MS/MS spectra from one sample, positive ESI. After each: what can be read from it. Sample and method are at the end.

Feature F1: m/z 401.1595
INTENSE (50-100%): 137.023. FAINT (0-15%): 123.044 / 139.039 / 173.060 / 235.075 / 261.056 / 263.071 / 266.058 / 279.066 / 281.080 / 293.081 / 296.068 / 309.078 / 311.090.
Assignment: Ion C22H25O7+, likely [M+H]+ of C22H24O7; structure open. It comes off at 6.9 min.
Assigned peaks: m/z 123.044 C7H7O2+; m/z 137.023 C7H5O3+; m/z 139.039 C7H7O3+; m/z 173.060 C11H9O2+; m/z 235.075 C16H11O2+; m/z 281.080 C17H13O4+; m/z 311.090 C18H15O5+ (loss of C4H10O2)

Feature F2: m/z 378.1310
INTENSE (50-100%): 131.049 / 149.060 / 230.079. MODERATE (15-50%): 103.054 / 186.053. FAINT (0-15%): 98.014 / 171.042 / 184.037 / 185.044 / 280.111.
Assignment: Best ion formula, uncertain: C20H21NNaO5+. This ion alone may not settle the call. It comes off at 6.8 min.
Assigned peaks: m/z 103.054 C8H7+; m/z 131.049 C9H7O+; m/z 149.060 C9H9O2+; m/z 171.042 C9H8NaO2+; m/z 184.037 C9H7NNaO2+; m/z 185.044 C8H9O5+; m/z 186.053 C9H9NNaO2+; m/z 230.079 C11H13NNaO3+

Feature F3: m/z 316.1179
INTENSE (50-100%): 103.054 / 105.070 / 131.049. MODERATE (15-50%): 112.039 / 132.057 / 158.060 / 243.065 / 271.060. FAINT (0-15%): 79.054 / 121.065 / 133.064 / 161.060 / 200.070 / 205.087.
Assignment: Ion C17H18NO5+, likely [M+H]+ of C17H17NO5; structure open. It comes off at 6.8 min.
Assigned peaks: m/z 79.054 C6H7+; m/z 103.054 C8H7+; m/z 105.070 C8H9+; m/z 112.039 C5H6NO2+; m/z 121.065 C8H9O+; m/z 131.049 C9H7O+; m/z 132.057 C9H8O+•; m/z 133.064 C9H9O+; m/z 158.060 C10H8NO+; m/z 161.060 C10H9O2+; m/z 200.070 C12H10NO2+; m/z 243.065 C14H11O4+ (loss of C3H7NO); m/z 271.060 C15H11O5+ (loss of C2H7N)

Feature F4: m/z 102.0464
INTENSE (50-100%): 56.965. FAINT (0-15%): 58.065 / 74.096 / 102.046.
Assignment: No annotation. It comes off at 6.7 min.

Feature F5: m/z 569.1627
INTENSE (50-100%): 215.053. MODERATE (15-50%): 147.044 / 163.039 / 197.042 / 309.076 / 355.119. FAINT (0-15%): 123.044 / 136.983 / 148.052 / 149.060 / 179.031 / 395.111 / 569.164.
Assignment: Ion C27H30NaO12+, likely [M+Na]+ of C27H30O12; structure open. It comes off at 6.9 min.
Assigned peaks: m/z 123.044 C7H7O2+; m/z 147.044 C9H7O2+; m/z 148.052 C9H8O2+•; m/z 149.060 C9H9O2+; m/z 163.039 C9H7O3+; m/z 179.031 C7H8NaO4+; m/z 197.042 C7H10NaO5+; m/z 215.053 C7H12NaO6+; m/z 395.111 C22H19O7+; m/z 569.164 C27H30NaO12+ (precursor)
Structure candidates for C27H30O12 [M+Na]+, most likely first: COc1cc(C2Oc3c(OC)cc(C=CC(=O)OC4CC(O)(C(=O)O)CC(O)C4O)cc3C2CO)ccc1O 0.12; COc1cc(C2Oc3c(OC)cc(C=CC(=O)OC4C(O)CC(O)(C(=O)O)CC4O)cc3C2CO)ccc1O 0.04; other 0.84

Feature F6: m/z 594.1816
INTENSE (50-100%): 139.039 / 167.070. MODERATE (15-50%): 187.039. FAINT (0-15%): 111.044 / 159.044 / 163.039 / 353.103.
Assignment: Best ion formula, uncertain: C27H32NO14+. It comes off at 6.4 min.
Assigned peaks: m/z 111.044 C6H7O2+; m/z 139.039 C7H7O3+; m/z 159.044 C10H7O2+; m/z 163.039 C9H7O3+; m/z 167.070 C9H11O3+; m/z 187.039 C11H7O3+

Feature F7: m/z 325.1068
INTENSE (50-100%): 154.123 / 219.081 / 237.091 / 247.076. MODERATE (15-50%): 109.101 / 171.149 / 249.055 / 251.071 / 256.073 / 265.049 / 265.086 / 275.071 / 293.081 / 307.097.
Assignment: Ion formula C19H17O5+; adduct and structure open. It comes off at 6.9 min.
Assigned peaks: m/z 219.081 C16H11O+; m/z 237.091 C16H13O2+ (loss of C3H4O3); m/z 247.076 C17H11O2+ (loss of C2H6O3); m/z 256.073 C15H12O4+•; m/z 265.049 C16H9O4+ (loss of C3H8O); m/z 265.086 C17H13O3+ (loss of C2H4O2); m/z 293.081 C18H13O4+ (loss of CH4O)

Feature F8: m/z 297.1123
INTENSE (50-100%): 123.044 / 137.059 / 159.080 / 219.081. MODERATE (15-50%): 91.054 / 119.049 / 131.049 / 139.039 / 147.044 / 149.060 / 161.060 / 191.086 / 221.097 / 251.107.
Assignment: Ion C18H17O4+, likely [M+H]+ of C18H16O4; structure open. It comes off at 7.0 min.
Assigned peaks: m/z 91.054 C7H7+; m/z 119.049 C8H7O+; m/z 123.044 C7H7O2+; m/z 131.049 C9H7O+; m/z 137.059 C8H9O2+; m/z 139.039 C7H7O3+; m/z 147.044 C9H7O2+; m/z 149.060 C9H9O2+; m/z 159.080 C11H11O+; m/z 161.060 C10H9O2+; m/z 191.086 C15H11+; m/z 219.081 C16H11O+ (loss of C2H6O3); m/z 251.107 C17H15O2+ (loss of CH2O2)
Structure candidates for C18H16O4 [M+H]+, most likely first: CC1c2cc(C=CC=O)ccc2OC1c1ccc(O)c(O)c1 (in silico) 0.18; Rodgersinine B, CC#Cc1ccc2c(c1)OC(c1ccc(O)cc1O)C(C)O2 0.11; other 0.71

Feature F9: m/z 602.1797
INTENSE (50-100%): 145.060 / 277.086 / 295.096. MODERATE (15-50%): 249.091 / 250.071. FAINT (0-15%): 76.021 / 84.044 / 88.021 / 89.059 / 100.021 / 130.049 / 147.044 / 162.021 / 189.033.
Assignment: By mass alone: 145.060 C5H9N2O3+, 130.049 C5H8NO3+, 89.059 C4H9O2+, 84.044 C4H6NO+. Formula candidates: C28H32N3O10S+ (97% of fragment height). It comes off at 7.0 min.

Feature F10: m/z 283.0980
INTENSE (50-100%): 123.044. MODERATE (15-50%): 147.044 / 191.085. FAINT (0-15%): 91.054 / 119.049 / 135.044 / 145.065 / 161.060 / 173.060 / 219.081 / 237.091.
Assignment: Neutral losses: CH2O2 to 237.091, CH2O2 + H2O to 219.081. By mass alone: 123.044 C7H7O2+. It comes off at 6.5 min.

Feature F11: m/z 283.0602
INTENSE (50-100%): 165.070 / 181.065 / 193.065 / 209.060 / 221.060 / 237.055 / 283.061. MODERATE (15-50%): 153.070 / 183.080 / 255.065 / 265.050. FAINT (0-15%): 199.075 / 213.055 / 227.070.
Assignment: Ion C16H11O5+, likely [M+H]+ of C16H10O5; structure open. It comes off at 6.8 min.
Assigned peaks: m/z 153.070 C12H9+; m/z 165.070 C13H9+; m/z 181.065 C13H9O+; m/z 183.080 C13H11O+ (loss of C3O4); m/z 193.065 C14H9O+ (loss of C2H2O4); m/z 199.075 C13H11O2+ (loss of C3O3); m/z 209.060 C14H9O2+ (loss of C2H2O3); m/z 213.055 C13H9O3+ (loss of C3H2O2); m/z 221.060 C15H9O2+ (loss of CH2O3); m/z 227.070 C14H11O3+ (loss of C2O2); m/z 237.055 C15H9O3+ (loss of CH2O2); m/z 255.065 C15H11O4+ (loss of CO); m/z 265.050 C16H9O4+ (loss of H2O); m/z 283.061 C16H11O5+ (precursor)

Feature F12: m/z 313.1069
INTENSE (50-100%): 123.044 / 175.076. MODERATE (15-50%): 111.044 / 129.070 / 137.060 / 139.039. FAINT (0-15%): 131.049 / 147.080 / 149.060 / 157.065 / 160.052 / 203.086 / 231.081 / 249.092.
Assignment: Ion C18H17O5+, likely [M+H]+ of C18H16O5; structure open. It comes off at 6.3 min.
Assigned peaks: m/z 111.044 C6H7O2+; m/z 123.044 C7H7O2+; m/z 129.070 C10H9+; m/z 131.049 C9H7O+; m/z 137.060 C8H9O2+; m/z 139.039 C7H7O3+; m/z 147.080 C10H11O+; m/z 149.060 C9H9O2+; m/z 157.065 C11H9O+; m/z 160.052 C10H8O2+•; m/z 175.076 C11H11O2+; m/z 203.086 C16H11+

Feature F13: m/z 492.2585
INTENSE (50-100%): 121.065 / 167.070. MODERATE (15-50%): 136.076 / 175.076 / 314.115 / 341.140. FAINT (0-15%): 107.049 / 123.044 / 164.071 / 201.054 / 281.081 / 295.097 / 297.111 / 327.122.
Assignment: By mass alone: 136.076 C8H10NO+, 123.044 C7H7O2+, 121.065 C8H9O+, 107.049 C7H7O+. It comes off at 7.1 min.

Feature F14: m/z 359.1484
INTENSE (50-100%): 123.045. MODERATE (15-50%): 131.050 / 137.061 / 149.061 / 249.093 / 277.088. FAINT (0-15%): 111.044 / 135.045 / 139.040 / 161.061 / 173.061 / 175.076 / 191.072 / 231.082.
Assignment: Ion formula C20H23O6+; adduct and structure open. This ion alone may not settle the call. It comes off at 6.3 min.

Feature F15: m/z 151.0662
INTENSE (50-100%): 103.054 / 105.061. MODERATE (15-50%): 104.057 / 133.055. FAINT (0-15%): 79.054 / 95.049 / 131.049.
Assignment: Neutral losses: H2O to 133.055, CH2O2 to 105.061. It comes off at 6.7 min.

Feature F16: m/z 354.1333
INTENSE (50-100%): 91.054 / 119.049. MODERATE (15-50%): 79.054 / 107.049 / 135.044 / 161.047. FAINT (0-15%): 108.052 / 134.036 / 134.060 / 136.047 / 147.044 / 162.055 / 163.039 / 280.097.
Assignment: Best ion formula, uncertain: C20H20NO5+. It comes off at 6.8 min.
Assigned peaks: m/z 79.054 C6H7+; m/z 91.054 C7H7+; m/z 107.049 C7H7O+; m/z 119.049 C8H7O+; m/z 134.060 C8H8NO+; m/z 135.044 C8H7O2+; m/z 147.044 C9H7O2+; m/z 161.047 C9H7NO2+•; m/z 162.055 C9H8NO2+; m/z 163.039 C9H7O3+

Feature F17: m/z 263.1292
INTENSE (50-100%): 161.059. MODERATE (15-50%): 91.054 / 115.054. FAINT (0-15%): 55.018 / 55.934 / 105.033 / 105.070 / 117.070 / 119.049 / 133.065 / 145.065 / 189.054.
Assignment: By mass alone: 117.070 C9H9+, 115.054 C9H7+, 91.054 C7H7+. It comes off at 6.3 min.

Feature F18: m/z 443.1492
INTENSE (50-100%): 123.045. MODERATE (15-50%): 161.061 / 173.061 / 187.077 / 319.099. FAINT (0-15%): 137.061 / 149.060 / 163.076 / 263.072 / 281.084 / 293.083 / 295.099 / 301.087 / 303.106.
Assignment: Best ion formula, uncertain: C27H23O6+. This ion alone may not settle the call. It comes off at 7.1 min.

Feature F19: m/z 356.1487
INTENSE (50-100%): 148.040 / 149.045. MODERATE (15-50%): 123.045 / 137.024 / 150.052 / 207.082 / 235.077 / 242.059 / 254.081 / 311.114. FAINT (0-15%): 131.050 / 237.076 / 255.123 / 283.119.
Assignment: Best ion formula, uncertain: C20H22NO5+. It comes off at 6.2 min.
Assigned peaks: m/z 123.045 C7H7O2+; m/z 131.050 C9H7O+; m/z 149.045 C5H9O5+; m/z 237.076 C12H13O5+; m/z 254.081 C15H12NO3+; m/z 311.114 C18H17NO4+•

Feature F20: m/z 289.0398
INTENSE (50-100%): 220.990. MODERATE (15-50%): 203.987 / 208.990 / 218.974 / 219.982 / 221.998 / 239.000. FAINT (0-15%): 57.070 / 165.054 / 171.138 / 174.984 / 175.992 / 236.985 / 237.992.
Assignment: By mass alone: 57.070 C4H9+. It comes off at 6.5 min.

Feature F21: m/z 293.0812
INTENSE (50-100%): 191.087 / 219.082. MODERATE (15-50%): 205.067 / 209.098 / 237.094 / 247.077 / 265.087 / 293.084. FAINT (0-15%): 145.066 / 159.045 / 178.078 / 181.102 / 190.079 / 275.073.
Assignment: Best ion formula, uncertain: C18H13O4+. This ion alone may not settle the call. It comes off at 7.0 min.

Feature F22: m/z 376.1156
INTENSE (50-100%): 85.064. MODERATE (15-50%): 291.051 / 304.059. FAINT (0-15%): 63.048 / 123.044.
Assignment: By mass alone: 123.044 C7H7O2+, 85.064 C5H9O+. Formula candidates: C20H19NNaO5+ (91% of fragment height). It comes off at 7.0 min.

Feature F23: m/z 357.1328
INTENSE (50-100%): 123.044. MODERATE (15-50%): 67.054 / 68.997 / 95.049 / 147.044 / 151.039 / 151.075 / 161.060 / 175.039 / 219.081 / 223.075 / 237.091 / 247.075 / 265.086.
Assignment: Best ion formula, uncertain: C20H21O6+. It comes off at 6.4 min.
Assigned peaks: m/z 67.054 C5H7+; m/z 68.997 C3HO2+; m/z 95.049 C6H7O+; m/z 123.044 C7H7O2+; m/z 147.044 C9H7O2+; m/z 151.039 C8H7O3+; m/z 151.075 C9H11O2+; m/z 161.060 C10H9O2+; m/z 175.039 C10H7O3+; m/z 219.081 C16H11O+; m/z 223.075 C15H11O2+; m/z 237.091 C16H13O2+; m/z 247.075 C17H11O2+; m/z 265.086 C17H13O3+ (loss of C3H8O3)

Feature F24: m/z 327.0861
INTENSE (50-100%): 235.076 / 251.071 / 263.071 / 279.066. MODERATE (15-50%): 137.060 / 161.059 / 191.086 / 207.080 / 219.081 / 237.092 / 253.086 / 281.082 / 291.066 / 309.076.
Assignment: Ion formula C18H15O6+; adduct and structure open. It comes off at 6.6 min.

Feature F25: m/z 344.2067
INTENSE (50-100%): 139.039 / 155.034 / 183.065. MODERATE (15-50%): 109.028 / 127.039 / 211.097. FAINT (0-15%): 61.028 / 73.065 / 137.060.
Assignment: Best ion formula, uncertain: C17H30NO6+. It comes off at 6.4 min.
Assigned peaks: m/z 61.028 C2H5O2+; m/z 73.065 C4H9O+; m/z 109.028 C6H5O2+; m/z 127.039 C6H7O3+; m/z 137.060 C8H9O2+; m/z 139.039 C7H7O3+; m/z 155.034 C7H7O4+; m/z 183.065 C9H11O4+; m/z 211.097 C11H15O4+

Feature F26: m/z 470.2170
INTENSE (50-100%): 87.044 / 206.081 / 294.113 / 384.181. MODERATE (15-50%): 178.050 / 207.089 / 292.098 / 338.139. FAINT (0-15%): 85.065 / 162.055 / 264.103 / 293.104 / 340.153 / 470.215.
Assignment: Best ion formula, uncertain: C26H32NO7+. It comes off at 6.7 min.
Assigned peaks: m/z 85.065 C5H9O+; m/z 87.044 C4H7O2+; m/z 162.055 C9H8NO2+; m/z 178.050 C9H8NO3+; m/z 206.081 C11H12NO3+; m/z 207.089 C11H13NO3+•; m/z 340.153 C20H22NO4+; m/z 470.215 C26H32NO7+ (precursor)
Structure candidates for C26H31NO7 [M+H]+, most likely first: CCOc1cc(C2C(C(=O)OCC3CCCO3)=C(C)NC3=C2C(=O)CCC3)ccc1OC(C)=O 0.17; other 0.83

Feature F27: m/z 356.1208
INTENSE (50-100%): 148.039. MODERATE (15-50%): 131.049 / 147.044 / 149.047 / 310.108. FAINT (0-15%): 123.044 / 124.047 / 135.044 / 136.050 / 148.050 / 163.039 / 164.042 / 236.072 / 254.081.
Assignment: Ion formula C20H19O6+; adduct and structure open. What was isolated is the M+1 isotope of that ion. It comes off at 6.6 min.

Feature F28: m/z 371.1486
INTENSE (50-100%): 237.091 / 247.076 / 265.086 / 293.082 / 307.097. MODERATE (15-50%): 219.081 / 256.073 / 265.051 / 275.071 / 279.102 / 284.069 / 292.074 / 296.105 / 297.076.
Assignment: No annotation. It comes off at 6.9 min.

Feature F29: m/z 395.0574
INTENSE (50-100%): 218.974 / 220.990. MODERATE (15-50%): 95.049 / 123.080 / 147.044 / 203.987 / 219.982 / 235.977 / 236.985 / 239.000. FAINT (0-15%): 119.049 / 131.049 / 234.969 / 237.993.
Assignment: By mass alone: 123.080 C8H11O+, 95.049 C6H7O+. Formula candidates: C16H16ClN4O4S+ (100% of fragment height); C15H16NaO11+ (94% of fragment height). It comes off at 6.7 min.

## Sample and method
Organism: Piper
Instrument: Orbitrap ID-X
Preparation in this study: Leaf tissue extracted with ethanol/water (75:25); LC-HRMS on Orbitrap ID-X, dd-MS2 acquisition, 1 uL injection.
Material: leaf
Extract: ethanol/water 75:25
Method: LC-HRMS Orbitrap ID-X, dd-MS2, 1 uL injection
Project: Piper Plants LC-HRMS Screening
